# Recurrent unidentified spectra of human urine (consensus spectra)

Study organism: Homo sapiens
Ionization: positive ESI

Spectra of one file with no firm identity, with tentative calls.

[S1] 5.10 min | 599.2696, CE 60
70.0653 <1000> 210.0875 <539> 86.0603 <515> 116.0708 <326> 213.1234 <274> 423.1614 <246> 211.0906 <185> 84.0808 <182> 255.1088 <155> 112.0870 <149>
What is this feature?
By mass alone: 116.0708 C5H10NO2+, 112.0870 C5H10N3+, 86.0603 C4H8NO+, 84.0808 C5H10N+, 70.0653 C4H8N+.

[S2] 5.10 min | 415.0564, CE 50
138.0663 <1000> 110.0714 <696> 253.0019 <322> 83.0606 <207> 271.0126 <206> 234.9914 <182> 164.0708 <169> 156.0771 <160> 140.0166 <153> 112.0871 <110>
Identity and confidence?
By mass alone: 156.0771 C6H10N3O2+, 138.0663 C6H8N3O+, 112.0871 C5H10N3+, 110.0714 C5H8N3+, 83.0606 C4H7N2+. Tentative formulas, best first: C14H15N4O9S+, score 0.12.

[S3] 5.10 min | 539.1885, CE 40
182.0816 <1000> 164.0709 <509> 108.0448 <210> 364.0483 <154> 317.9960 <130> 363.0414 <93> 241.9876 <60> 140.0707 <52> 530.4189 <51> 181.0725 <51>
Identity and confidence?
By mass alone: 140.0707 C7H10NO2+, 108.0448 C6H6NO+.
